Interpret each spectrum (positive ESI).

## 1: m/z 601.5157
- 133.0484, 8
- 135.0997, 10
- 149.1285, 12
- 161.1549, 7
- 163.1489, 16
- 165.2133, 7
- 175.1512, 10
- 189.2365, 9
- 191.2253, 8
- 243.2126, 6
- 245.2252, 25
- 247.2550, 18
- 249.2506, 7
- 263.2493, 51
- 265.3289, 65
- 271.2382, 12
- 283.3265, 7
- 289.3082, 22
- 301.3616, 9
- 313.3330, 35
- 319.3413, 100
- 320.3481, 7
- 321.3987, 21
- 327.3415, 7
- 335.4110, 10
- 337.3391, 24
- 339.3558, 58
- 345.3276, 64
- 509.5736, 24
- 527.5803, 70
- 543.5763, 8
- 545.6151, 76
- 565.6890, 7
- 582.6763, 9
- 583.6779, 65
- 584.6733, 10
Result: Ion formula probably C39H69O4+. It comes off at 4245 s.

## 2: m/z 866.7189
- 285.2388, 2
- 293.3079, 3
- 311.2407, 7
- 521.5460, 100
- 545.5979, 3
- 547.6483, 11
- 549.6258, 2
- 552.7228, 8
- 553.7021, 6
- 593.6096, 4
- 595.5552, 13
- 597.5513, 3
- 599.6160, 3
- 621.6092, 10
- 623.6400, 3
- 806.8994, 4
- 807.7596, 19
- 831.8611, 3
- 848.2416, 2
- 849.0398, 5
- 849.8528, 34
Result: Ion formula probably C55H96NO6+. It comes off at 4110 s.

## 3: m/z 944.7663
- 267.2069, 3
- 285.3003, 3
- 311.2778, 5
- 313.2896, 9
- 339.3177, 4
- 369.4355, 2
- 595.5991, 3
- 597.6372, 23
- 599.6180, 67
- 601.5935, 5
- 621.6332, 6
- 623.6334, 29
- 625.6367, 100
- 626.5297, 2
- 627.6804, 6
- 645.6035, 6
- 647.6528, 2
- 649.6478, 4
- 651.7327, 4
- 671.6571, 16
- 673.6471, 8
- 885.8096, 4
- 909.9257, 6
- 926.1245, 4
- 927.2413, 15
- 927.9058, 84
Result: Ion formula probably C61H102NO6+. Confidence 0.79. It comes off at 4140 s.

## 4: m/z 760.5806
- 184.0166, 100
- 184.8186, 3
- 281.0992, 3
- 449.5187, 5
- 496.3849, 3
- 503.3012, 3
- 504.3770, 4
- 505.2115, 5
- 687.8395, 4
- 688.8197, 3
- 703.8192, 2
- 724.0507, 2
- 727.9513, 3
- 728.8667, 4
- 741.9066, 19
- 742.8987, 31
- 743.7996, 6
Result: Ion formula probably C42H83NO8P+. Confidence 0.55. It comes off at 4253 s.

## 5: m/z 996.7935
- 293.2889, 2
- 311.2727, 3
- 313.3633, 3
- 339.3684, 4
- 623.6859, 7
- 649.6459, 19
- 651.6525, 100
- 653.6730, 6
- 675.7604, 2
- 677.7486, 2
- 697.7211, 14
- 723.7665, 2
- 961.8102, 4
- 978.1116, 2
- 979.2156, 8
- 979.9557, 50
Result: The ion is C65H106NO6+. Likely class: Glycerolipids. A better scan would help confirm this. Confidence 0.98. It comes off at 4170 s.

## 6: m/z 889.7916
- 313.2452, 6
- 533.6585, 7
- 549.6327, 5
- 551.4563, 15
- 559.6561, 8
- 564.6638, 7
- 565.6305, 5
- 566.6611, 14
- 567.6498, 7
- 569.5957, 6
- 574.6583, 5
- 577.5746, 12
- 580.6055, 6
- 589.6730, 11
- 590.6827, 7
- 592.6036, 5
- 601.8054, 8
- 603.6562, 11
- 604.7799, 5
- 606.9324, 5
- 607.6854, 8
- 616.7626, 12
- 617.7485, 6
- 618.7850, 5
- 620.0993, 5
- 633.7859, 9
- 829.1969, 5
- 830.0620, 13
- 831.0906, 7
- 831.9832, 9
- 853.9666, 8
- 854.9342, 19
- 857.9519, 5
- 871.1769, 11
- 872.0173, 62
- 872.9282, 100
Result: Ion formula probably C55H105N2O6+. Another ion of the same compound would help confirm this. It comes off at 4231 s.

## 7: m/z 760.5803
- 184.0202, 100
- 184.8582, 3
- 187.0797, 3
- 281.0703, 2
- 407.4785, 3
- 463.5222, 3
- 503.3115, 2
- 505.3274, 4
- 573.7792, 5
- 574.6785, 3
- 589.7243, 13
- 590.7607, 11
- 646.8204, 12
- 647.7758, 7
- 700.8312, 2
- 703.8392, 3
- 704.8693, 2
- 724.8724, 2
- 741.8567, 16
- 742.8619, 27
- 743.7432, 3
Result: Ion formula probably C42H83NO8P+. It comes off at 4189 s.

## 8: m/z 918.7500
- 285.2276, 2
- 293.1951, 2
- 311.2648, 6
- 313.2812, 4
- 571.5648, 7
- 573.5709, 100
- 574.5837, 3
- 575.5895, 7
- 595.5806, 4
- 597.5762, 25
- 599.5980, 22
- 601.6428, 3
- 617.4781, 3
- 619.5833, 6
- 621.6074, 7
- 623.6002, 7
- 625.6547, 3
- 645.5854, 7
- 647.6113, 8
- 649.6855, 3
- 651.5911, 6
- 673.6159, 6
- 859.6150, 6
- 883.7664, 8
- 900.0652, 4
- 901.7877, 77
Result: Ion formula probably C59H100NO6+. It comes off at 4131 s.

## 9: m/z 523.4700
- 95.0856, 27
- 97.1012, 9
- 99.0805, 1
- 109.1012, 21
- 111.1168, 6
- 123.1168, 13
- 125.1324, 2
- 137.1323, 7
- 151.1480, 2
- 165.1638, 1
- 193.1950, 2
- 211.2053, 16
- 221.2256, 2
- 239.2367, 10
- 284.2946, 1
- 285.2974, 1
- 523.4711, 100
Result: Ion formula probably C33H63O4+. It comes off at 4223 s.

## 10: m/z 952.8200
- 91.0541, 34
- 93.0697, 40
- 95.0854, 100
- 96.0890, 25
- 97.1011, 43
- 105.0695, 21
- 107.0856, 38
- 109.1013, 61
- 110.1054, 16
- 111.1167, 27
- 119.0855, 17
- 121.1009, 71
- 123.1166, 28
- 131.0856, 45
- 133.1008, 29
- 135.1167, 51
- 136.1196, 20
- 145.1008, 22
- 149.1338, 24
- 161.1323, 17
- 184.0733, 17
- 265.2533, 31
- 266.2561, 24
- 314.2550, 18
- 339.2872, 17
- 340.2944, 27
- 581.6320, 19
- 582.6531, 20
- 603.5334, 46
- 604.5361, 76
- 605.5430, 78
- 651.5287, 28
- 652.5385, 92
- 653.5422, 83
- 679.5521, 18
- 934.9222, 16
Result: Ion formula probably C61H108NO6+. The selected precursor is its M+2 isotope peak. Confidence 0.78. It comes off at 4226 s.

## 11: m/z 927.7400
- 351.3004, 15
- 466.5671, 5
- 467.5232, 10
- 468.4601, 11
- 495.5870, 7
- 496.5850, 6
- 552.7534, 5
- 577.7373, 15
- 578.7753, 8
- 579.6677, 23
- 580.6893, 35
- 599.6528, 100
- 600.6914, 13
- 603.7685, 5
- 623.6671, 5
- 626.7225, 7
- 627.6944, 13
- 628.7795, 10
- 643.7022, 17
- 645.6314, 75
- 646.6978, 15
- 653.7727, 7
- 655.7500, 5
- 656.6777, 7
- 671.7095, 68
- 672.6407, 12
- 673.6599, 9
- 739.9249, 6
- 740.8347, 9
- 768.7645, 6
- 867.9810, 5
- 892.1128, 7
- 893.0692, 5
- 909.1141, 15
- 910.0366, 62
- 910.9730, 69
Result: Ion formula probably C59H100NaO6+. It comes off at 4213 s.

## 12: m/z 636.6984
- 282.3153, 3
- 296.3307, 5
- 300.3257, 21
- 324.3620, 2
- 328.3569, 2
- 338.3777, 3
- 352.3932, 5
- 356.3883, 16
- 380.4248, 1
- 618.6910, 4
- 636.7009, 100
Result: Ion formula probably C43H90NO+. Confidence 0.66. It comes off at 4240 s.

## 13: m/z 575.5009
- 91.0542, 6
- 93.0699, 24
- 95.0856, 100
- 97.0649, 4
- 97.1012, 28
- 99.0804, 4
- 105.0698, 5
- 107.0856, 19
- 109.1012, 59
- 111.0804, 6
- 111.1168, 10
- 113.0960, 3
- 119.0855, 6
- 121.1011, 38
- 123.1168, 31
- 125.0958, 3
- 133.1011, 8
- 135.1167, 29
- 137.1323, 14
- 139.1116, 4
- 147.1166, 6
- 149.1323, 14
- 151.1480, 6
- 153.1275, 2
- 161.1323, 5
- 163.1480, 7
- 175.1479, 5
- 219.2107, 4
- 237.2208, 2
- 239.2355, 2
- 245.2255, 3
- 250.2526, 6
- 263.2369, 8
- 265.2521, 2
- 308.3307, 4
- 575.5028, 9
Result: Formula candidates: C37H67O4+ (score 0.43, explains 97%). Low-mass fragments fit 107.0856 C8H11+, 97.1012 C7H13+, 95.0856 C7H11+. It comes off at 4235 s.

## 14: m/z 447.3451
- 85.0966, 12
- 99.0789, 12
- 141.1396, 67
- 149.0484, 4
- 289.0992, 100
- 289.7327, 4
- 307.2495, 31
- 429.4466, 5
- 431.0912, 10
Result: Ion formula probably C28H47O4+. A better scan would help confirm this. Some main peaks are unassigned, so the spectrum may be mixed. It comes off at 4267 s.

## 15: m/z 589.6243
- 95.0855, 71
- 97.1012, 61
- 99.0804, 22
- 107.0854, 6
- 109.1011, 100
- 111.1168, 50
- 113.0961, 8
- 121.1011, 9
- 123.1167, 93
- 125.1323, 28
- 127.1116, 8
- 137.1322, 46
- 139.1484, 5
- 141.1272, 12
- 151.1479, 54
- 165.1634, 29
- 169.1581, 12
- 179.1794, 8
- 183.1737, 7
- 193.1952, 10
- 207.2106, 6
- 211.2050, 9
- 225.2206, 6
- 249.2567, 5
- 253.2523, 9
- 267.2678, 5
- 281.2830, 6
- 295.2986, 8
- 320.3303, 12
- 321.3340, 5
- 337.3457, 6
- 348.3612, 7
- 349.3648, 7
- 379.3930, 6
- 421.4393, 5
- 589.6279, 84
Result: Ion formula probably C41H81O+. Confidence 0.52. It comes off at 4142 s.

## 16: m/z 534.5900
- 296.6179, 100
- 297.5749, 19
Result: Ion formula probably C37H76N+. A better scan would help confirm this. It comes off at 4102 s.

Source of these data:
Sample origin: Homo sapiens
Instrument: LTQ Orbitrap Velos
Preparation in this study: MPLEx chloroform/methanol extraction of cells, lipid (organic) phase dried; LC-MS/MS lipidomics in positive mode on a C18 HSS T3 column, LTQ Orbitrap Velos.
Treatment: icMERS-CoV infection
Material: primary lung fibroblasts
Time: 24 h
Method: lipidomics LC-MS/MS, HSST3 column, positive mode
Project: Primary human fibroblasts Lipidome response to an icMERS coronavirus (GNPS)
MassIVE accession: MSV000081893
